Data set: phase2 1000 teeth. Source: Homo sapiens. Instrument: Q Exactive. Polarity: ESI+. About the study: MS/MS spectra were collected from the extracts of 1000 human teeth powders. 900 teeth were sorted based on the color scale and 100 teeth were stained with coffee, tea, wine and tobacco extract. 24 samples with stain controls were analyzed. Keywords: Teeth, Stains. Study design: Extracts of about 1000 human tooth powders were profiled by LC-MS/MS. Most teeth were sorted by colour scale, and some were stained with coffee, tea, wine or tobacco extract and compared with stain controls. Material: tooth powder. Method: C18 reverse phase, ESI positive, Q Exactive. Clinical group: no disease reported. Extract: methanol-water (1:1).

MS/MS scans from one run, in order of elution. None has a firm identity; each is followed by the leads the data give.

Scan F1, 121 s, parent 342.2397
- strong, above 33% of base peak: 86.0967 [C5H12N+]; 116.0708 [C5H10NO2+]; 199.1809 [C11H23N2O+]
- medium, 8-33%: 120.0810 [C8H10N+]; 173.0927 [C7H13N2O3+]; 195.1129 [C10H15N2O2+]; 227.1761 [C12H23N2O2+]
- weak, below 8%: 110.0715; 121.0648 [C8H9O+]; 129.1024 [C6H13N2O+]; 138.0912; 229.1555 [C11H21N2O3+]
Call: Tentatively Ile-Ile-Pro, CCC(C)C(N)C(=O)NC(C(=O)N1CCCC1C(=O)O)C(C)CC or a related isomer (C17H31N3O4, [M+H]+). Class: Carboxylic acids and derivatives. Confidence 0.52.
Possible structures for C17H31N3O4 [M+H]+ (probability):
  25% Ile-Ile-Pro, CCC(C)C(N)C(=O)NC(C(=O)N1CCCC1C(=O)O)C(C)CC
  8% Ile-Leu-Pro, CCC(C)C(N)C(=O)NC(CC(C)C)C(=O)N1CCCC1C(=O)O
  5% Leu-Ile-Pro, CCC(C)C(NC(=O)C(N)CC(C)C)C(=O)N1CCCC1C(=O)O
  5% Leu-Leu-Pro, CC(C)CC(N)C(=O)NC(CC(C)C)C(=O)N1CCCC1C(=O)O
  57% not listed

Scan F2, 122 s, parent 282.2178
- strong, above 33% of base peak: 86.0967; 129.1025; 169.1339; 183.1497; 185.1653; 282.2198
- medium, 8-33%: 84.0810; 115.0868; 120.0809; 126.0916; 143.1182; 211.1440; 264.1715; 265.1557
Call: By mass alone: 169.1339 C9H17N2O+, 143.1182 C7H15N2O+, 129.1025 C6H13N2O+, 126.0916 C7H12NO+, 120.0809 C8H10N+, 115.0868 C5H11N2O+, 86.0967 C5H12N+, 84.0810 C5H10N+. Formula candidates: C15H28N3O2+, score 0.45. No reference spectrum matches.

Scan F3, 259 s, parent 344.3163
- strong, above 33% of base peak: 104.0708 [C4H10NO2+]; 139.0756 [C8H11O2+]; 195.1383; 344.3168 [precursor]
- medium, 8-33%: 83.0858 [C6H11+]; 97.1014 [C7H13+]; 111.0806 [C7H11O+]; 326.2115
- weak, below 8%: 85.1013; 111.1169 [C8H15+]; 149.1331; 151.1481 [C11H19+]; 177.1282 [C12H17O+]; 241.1446
Call: Ion formula probably C20H42NO3+. Confidence 0.88.
